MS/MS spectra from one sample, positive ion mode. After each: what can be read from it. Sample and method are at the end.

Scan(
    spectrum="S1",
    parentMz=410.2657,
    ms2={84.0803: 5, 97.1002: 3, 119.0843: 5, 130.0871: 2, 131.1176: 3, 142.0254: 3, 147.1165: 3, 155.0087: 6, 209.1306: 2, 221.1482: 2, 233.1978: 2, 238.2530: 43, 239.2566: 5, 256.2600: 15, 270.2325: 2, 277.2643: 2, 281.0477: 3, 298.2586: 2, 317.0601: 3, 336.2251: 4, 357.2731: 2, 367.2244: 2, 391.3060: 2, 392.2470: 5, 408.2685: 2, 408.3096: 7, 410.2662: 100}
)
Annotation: Ion formula C19H41NO6P+; adduct and structure open. RT = 6.5 min

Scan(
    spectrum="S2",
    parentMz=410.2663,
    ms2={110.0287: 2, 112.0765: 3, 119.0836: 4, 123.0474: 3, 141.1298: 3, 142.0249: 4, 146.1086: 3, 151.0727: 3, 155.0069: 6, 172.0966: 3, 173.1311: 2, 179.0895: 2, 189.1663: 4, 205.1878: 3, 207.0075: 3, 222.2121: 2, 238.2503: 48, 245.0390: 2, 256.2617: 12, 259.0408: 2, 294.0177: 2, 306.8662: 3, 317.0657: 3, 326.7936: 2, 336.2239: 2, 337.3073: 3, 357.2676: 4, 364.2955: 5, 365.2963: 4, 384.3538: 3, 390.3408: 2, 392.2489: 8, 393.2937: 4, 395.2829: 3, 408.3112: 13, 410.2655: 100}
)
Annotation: Ion formula probably C19H41NO6P+. RT = 6.6 min

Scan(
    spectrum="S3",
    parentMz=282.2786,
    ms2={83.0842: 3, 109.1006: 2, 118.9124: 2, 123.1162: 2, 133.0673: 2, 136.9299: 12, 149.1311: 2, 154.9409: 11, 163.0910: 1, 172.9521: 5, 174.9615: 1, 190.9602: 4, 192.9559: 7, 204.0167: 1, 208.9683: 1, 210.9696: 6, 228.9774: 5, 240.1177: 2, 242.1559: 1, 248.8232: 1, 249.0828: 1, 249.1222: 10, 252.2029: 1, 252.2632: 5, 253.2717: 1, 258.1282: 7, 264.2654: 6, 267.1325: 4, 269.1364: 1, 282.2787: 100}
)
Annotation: Ion formula probably C18H36NO+. RT = 6.6 min

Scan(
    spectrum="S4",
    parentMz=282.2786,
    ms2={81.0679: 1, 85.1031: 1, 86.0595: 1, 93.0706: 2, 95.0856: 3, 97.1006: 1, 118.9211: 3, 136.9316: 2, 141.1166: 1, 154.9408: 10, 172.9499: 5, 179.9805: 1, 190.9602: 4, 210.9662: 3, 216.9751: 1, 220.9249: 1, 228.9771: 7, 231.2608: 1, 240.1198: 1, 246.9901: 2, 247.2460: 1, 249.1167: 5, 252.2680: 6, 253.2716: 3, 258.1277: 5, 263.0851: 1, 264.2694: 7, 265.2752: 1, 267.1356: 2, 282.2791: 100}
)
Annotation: Ion formula probably C18H36NO+. RT = 6.6 min

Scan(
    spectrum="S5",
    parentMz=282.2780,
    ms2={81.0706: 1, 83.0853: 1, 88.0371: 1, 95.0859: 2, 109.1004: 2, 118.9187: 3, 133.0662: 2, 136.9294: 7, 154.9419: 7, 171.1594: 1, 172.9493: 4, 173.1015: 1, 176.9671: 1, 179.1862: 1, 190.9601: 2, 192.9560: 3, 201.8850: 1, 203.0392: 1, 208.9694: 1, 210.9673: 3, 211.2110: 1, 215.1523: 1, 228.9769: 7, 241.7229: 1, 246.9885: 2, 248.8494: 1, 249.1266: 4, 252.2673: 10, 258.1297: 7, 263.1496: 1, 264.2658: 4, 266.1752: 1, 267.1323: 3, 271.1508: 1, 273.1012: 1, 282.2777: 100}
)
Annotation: Ion formula probably C18H36NO+. A better scan would help confirm this. RT = 6.6 min

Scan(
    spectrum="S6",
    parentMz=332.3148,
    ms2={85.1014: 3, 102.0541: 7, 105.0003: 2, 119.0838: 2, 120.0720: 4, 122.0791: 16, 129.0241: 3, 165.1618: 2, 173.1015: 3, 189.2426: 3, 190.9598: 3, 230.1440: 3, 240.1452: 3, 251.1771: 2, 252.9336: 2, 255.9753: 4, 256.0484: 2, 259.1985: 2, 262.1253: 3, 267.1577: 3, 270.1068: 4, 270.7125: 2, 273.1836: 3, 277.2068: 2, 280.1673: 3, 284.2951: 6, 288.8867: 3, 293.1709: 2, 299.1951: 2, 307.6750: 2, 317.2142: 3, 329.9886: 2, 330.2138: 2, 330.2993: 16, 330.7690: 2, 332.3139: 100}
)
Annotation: Ion formula probably C19H42NO3+. RT = 6.6 min

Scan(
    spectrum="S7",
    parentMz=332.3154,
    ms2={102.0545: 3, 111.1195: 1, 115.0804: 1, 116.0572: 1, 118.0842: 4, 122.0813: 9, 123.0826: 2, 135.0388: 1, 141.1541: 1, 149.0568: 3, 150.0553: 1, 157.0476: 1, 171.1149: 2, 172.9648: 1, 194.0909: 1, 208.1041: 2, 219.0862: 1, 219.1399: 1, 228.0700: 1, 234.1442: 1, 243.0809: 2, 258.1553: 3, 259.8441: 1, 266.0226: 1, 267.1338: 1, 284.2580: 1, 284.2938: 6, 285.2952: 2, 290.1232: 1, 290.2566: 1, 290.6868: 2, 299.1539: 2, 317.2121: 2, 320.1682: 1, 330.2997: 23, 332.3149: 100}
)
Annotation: Ion formula probably C19H42NO3+. RT = 6.7 min

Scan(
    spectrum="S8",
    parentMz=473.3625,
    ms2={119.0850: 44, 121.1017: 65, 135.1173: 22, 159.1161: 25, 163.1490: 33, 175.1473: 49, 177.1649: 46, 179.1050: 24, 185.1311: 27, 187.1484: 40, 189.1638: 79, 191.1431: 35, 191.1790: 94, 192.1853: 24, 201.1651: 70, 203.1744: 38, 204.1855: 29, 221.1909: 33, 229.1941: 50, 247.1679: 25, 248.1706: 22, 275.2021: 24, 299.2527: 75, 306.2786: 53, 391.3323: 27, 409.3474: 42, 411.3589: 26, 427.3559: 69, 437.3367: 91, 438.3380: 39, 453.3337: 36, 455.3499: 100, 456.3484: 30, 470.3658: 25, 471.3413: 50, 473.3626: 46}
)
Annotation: Ion formula C30H49O4+; adduct and structure open. RT = 6.7 min

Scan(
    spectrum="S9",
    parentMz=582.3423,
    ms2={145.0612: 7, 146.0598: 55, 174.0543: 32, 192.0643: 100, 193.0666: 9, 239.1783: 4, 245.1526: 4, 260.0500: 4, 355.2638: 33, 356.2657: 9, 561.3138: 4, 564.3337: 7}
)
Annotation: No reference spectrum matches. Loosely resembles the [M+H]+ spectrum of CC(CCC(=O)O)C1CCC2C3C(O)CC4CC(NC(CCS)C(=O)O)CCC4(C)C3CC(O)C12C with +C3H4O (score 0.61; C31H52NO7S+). No formula scored well. RT = 6.7 min

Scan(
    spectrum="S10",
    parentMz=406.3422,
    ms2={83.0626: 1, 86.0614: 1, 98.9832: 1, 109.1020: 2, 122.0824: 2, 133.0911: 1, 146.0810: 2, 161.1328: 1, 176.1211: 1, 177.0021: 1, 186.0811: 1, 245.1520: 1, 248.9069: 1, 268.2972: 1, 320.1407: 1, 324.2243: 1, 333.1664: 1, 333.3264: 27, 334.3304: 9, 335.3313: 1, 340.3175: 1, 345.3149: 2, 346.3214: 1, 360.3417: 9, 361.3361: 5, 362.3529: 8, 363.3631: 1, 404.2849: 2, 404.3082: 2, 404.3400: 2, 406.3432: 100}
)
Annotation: Ion formula probably C24H44N3O2+. A better scan would help confirm this. RT = 6.7 min

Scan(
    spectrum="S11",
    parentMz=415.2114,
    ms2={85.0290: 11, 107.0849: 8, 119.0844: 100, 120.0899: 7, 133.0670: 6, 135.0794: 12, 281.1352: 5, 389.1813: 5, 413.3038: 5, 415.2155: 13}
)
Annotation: C24H31O6+; most likely C24H30O6 as [M+H]+. No structure assigned. RT = 6.7 min.
Annotated peaks: 135.0794 C9H11O+ | 119.0844 C9H11+ | 107.0849 C8H11+

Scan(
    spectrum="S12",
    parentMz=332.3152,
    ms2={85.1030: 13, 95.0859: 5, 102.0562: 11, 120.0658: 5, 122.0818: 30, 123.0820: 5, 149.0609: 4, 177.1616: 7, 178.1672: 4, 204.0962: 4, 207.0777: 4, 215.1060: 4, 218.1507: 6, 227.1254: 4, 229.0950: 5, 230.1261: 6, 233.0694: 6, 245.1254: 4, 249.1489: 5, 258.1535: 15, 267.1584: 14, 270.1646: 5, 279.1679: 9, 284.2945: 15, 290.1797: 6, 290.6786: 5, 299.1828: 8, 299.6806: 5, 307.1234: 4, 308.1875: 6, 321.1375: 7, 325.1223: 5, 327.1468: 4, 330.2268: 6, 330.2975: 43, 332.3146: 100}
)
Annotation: Ion formula probably C19H42NO3+. RT = 6.7 min

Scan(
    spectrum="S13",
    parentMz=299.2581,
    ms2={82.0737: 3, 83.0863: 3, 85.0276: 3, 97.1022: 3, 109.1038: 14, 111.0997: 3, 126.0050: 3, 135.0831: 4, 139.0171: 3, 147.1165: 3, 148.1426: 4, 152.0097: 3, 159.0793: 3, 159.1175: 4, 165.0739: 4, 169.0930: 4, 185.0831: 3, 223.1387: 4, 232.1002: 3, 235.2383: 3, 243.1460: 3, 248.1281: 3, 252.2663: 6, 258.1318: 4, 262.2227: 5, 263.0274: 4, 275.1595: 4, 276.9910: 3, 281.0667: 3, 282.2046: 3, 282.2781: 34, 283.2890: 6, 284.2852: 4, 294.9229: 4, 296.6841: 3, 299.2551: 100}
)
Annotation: Ion formula probably C18H35O3+. A better scan would help confirm this. RT = 6.7 min

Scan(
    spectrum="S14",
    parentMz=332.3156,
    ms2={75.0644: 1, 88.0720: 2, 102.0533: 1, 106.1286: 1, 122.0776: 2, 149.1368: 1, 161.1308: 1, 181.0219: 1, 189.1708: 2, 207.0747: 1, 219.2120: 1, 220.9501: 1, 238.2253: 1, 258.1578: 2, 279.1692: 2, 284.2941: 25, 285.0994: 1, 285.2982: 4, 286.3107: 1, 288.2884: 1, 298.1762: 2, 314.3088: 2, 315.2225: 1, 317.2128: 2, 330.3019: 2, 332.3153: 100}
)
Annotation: Ion formula probably C19H42NO3+. RT = 6.8 min.
Annotated peaks: 332.3153 C19H42NO3+ (precursor) | 288.2884 C17H38NO2+ (C2H4O lost) | 284.2941 C18H38NO+ (CH4O2 lost) | 161.1308 C12H17+

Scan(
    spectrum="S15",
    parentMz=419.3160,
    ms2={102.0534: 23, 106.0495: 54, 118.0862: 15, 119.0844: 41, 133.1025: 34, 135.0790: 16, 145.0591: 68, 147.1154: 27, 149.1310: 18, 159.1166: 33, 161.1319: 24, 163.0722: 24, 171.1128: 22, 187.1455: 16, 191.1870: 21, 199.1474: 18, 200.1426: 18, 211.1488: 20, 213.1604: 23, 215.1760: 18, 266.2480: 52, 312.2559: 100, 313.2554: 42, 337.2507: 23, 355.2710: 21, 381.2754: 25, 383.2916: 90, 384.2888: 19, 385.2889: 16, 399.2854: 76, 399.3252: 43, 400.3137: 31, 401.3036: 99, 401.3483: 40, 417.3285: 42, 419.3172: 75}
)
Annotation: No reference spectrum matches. No formula scored well. Neutral losses: H2O to 401.3036. Fragments with one fitting formula: 161.1319 C12H17+, 159.1166 C12H15+, 149.1310 C11H17+, 147.1154 C11H15+, 119.0844 C9H11+, 118.0862 C5H12NO2+, 106.0495 C3H8NO3+. RT = 6.8 min

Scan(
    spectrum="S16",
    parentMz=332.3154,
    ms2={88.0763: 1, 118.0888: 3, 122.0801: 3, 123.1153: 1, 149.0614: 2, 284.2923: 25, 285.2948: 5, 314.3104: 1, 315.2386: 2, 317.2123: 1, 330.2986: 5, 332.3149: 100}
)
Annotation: Ion formula C19H42NO3+; adduct and structure open. A better scan would help confirm this. RT = 6.8 min.
Annotated peaks: 332.3149 C19H42NO3+ (precursor) | 284.2923 C18H38NO+ (CH4O2 lost) | 123.1153 C9H15+ | 122.0801 C4H12NO3+

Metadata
Organism or sample type: Mus musculus
MS platform: maXis
Material: feces
Treatment: saline, Streptococcus
Title: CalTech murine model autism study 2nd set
